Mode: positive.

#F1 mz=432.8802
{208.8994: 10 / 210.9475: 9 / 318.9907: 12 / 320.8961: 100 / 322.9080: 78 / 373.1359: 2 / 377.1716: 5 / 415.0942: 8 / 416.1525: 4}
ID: Likely inorganic or metal-containing ion. A better scan would help confirm this. Eluted at 37.0 min.

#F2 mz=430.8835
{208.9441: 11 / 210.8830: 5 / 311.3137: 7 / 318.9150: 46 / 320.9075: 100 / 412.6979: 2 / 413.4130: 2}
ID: Likely inorganic or metal-containing ion. A better scan would help confirm this. Eluted at 37.5 min.

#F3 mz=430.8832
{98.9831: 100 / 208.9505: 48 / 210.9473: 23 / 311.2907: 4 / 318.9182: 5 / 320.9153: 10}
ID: Likely inorganic or metal-containing ion. Eluted at 38.9 min.

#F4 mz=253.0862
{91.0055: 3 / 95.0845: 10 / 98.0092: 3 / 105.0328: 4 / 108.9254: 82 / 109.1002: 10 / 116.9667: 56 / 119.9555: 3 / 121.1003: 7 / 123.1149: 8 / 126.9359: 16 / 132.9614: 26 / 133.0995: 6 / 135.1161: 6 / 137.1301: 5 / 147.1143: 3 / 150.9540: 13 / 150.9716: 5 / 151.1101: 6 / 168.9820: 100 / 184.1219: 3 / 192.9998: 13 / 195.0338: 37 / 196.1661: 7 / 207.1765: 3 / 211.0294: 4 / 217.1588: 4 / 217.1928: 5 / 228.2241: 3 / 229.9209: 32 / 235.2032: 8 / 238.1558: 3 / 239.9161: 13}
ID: Unknown. Eluted at 39.1 min.

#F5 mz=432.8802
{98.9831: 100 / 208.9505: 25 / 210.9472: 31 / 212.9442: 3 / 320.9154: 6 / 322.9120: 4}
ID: Likely inorganic or metal-containing ion. Eluted at 39.4 min.

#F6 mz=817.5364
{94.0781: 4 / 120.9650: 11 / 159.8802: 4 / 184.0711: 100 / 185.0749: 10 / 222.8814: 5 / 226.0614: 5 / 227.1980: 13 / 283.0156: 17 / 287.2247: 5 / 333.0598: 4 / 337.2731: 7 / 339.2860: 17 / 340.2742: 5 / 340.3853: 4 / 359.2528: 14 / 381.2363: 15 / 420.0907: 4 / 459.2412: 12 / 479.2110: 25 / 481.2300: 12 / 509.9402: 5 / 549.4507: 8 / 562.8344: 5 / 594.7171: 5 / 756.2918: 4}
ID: Best ion formula, uncertain: C42H78N2O11P+. A better scan would help confirm this. Eluted at 39.8 min.

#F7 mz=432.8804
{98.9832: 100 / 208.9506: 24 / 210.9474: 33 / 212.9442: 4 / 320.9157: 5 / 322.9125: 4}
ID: Likely inorganic or metal-containing ion. Eluted at 40.6 min.

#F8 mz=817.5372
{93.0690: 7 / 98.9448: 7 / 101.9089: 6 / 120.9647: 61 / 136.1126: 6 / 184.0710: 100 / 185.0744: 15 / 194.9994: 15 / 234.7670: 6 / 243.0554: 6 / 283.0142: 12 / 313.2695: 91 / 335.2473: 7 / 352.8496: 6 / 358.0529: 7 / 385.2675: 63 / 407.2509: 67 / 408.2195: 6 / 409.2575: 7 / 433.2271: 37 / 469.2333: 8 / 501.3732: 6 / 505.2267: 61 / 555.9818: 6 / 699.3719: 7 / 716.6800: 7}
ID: Fragments with one fitting formula: 136.1126 C9H14N+, 93.0690 C7H9+. Eluted at 40.9 min.

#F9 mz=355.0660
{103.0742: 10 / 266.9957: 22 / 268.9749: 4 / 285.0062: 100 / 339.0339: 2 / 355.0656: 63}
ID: Likely siloxane background ion. Eluted at 41.4 min.

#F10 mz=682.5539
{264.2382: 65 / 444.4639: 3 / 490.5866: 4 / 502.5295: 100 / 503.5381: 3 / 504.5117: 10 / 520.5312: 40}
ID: Likely inorganic or metal-containing ion. Eluted at 41.9 min.

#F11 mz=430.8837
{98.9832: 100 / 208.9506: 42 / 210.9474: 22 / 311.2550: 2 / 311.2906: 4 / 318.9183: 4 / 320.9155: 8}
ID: Likely inorganic or metal-containing ion. Eluted at 42.2 min.

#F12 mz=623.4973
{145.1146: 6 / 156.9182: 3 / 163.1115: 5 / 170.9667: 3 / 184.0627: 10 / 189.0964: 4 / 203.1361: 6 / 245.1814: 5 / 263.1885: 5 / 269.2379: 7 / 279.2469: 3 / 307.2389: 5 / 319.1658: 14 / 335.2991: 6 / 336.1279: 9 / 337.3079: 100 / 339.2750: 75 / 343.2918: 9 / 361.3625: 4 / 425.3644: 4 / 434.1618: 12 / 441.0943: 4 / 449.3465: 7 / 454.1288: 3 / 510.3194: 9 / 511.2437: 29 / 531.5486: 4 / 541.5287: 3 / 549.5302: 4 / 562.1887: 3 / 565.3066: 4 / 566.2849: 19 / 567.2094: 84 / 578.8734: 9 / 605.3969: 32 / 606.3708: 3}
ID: Best ion formula, uncertain: C39H68NaO4+. This ion alone may not settle the call. Much of the strong signal is not assigned to this ion. Eluted at 42.3 min.

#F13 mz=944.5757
{107.8607: 6 / 169.9235: 5 / 184.0723: 7 / 334.9857: 7 / 341.0068: 6 / 342.8167: 6 / 373.0764: 6 <C15H17O11+> / 382.3854: 6 / 396.6663: 6 / 423.2050: 5 / 453.1069: 5 / 542.1843: 9 <C24H32NO13+> / 557.0573: 6 / 588.1544: 11 / 824.4828: 100 <C43H70NO14+ (C9H12 lost)> / 825.4757: 12 <C47H69O12+ (C5H13NO2 lost)> / 917.5888: 7}
ID: Best ion formula, uncertain: C52H82NO14+. A better scan would help confirm this. Eluted at 42.5 min.
Ranked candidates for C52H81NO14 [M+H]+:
- COC1CC(CC(C)C2CC(=O)C(C)C=C(C)C(O)C(OC)C(=O)C(C)CC(C)C=CC=CC=C(C)C(O)CC3CCC(C)C(O)(O3)C(=O)C(=O)N3CCCCC3C(=O)O2)CCC1OCCO: 0.09
- COC1CC(CC(C)C2CC(=O)C(C)C=C(C)C(O)C(OC)C(=O)C(C)CC(C)C=CC=CC=C(C)C(OCCO)CC3CCC(C)C(O)(O3)C(=O)C(=O)N3CCCCC3C(=O)O2)CCC1O: 0.04
- COC1CC2CCC(C)C(O)(O2)C(=O)C(=O)N2CCCCC2C(=O)OC(C(C)CC2CCC(OCCO)C(OC)C2)CC(=O)C(C)C=C(C)C(O)C(O)C(=O)C(C)CC(C)C=CC=CC=C1C: 0.03
- something else: 0.84

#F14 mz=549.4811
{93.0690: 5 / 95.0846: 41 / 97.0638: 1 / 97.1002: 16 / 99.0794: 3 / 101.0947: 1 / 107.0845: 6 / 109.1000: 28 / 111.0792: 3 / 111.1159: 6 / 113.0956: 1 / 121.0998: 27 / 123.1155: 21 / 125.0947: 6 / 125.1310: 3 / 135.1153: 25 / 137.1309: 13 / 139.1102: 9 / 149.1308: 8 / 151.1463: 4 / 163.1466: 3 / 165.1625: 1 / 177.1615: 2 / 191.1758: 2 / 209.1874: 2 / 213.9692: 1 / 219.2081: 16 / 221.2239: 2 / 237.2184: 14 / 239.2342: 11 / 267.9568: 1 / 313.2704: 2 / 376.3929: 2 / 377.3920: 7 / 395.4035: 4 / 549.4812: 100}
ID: Fragments with one fitting formula: 111.1159 C8H15+, 93.0690 C7H9+. Eluted at 44.3 min.

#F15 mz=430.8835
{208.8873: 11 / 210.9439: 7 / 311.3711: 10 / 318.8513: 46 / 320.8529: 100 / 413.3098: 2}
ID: Likely inorganic or metal-containing ion. Eluted at 44.5 min.

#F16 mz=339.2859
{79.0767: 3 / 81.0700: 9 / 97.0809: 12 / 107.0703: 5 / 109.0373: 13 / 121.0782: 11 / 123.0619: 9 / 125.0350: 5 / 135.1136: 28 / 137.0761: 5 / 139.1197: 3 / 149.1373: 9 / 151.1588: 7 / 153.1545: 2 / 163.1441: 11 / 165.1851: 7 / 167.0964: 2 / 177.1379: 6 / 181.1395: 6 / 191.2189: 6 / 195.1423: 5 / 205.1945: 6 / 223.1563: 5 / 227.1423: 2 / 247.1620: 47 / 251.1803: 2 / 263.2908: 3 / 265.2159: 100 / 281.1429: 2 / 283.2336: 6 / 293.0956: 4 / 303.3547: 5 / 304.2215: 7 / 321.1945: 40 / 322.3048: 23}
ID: Fragments with one fitting formula: 163.1441 C7H19N2O2+, 81.0700 C6H9+. Eluted at 44.7 min.

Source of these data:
Sample origin: Homo sapiens
Instrument: LTQ Orbitrap Velos
Sample metadata: treatment: pandemic H1N1 influenza virus (Cal04); extract: MPLEx chloroform/methanol, organic phase (lipids); strain: Calu-3; time: 24 h; material: cultured lung cells, lipid extract; method: lipidomics LC-MS/MS, positive mode, C18 column, LTQ Orbitrap Velos
Title: Human Calu-3 cell lipidome response to H1N1
MassIVE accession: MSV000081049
